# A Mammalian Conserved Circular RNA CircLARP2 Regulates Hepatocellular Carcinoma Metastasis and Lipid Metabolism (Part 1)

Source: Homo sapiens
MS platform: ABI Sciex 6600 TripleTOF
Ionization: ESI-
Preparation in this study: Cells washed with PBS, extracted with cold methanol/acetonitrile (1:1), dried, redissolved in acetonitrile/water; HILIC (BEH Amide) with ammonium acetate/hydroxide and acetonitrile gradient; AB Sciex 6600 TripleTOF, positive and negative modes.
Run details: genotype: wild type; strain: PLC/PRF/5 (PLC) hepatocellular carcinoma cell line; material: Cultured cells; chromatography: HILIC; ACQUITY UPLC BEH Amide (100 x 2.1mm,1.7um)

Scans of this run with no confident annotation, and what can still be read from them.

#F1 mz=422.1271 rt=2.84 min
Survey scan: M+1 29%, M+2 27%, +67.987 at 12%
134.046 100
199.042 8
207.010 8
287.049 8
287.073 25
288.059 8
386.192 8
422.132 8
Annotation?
Ranked ion formulas (unconfirmed): C20H24NO7S- (score 0.36, explains 90%).

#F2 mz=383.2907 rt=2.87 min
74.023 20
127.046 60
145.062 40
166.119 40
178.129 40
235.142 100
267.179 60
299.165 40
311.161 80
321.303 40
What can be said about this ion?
Tentative composition C21H39N2O4-. Much of the strong signal is not assigned to this ion. The spectrum may be mixed.

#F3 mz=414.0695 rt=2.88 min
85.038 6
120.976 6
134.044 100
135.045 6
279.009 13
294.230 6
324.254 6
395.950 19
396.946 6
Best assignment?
Unknown.

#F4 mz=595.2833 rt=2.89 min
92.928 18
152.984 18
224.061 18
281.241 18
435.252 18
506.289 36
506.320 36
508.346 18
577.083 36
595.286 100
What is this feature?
Tentative composition C27H48O12P-. This scan alone may not settle the call.

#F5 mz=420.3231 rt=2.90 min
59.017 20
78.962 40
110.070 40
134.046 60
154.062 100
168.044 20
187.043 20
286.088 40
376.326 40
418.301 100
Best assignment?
Likely 3-(1H-imidazol-5-yl)-2-(octadecanoylamino)propanoic acid, CCCCCCCCCCCCCCCCCC(=O)NC(Cc1cnc[nH]1)C(=O)O or a close isomer (C24H43N3O3, [M-H]-).

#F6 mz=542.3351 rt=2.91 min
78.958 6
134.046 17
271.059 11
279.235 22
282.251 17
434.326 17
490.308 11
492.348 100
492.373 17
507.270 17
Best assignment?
Ranked ion formulas (unconfirmed): C25H54NO7P2- (score 0.30, explains 64%). The spectrum may be mixed.

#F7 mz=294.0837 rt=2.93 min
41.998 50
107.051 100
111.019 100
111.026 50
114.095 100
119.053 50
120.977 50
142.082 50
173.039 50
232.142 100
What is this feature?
Tentative composition C11H12N5O5-. Another ion of the same compound would help confirm this. Much of the strong signal is not assigned to this ion.

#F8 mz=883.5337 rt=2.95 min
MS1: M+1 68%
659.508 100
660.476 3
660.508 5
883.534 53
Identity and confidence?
C47H80O13P-; most likely C47H81O13P as [M-H]-. No structure assigned. This scan alone may not settle the call. Estimated probability 0.71.

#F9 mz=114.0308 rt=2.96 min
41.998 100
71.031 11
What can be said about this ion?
Ion formula C3H4N3O2-; adduct and structure open. This scan alone may not settle the call. Estimated probability 0.98.
Assigned peaks: 41.998: CNO-
Possible structures for C3H5N3O2 [M-H]- (probability): 1-Aminohydantoin, NN1CC(=O)NC1=O: 0.14; not listed: 0.86

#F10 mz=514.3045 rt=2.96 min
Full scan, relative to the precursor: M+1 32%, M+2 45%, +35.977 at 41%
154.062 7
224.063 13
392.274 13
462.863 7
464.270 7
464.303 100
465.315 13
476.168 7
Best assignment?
Tentative composition C24H50ClNO6P-. This scan alone may not settle the call.

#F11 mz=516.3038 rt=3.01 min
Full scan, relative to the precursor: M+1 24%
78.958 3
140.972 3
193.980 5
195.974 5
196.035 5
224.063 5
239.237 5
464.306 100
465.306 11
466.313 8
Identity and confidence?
Tentative composition C24H50ClNO6P-. The selected precursor is its M+2 isotope peak.

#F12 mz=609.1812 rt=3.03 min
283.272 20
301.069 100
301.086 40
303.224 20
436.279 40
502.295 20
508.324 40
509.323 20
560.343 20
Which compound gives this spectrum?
C28H33O15-; most likely C28H34O15 as [M-H]-. No structure assigned.

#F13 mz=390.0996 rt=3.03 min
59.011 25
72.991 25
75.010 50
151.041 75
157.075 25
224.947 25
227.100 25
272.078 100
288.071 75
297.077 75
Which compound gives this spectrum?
Ranked ion formulas (unconfirmed): C14H20N3O8S- (score 0.08, explains 95%). Fragments with one fitting formula: 75.010 C2H3O3-.

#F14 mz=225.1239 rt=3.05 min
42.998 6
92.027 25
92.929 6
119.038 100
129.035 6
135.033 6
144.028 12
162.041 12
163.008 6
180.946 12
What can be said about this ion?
Ranked ion formulas (unconfirmed): C11H17N2O3- (score 0.46, explains 49%). The spectrum may be mixed.

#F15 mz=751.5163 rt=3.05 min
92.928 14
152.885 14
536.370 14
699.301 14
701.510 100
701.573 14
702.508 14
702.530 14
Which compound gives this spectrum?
Ranked ion formulas (unconfirmed): C39H77ClN2O7P- (score 0.11, explains 59%). The spectrum may be mixed.
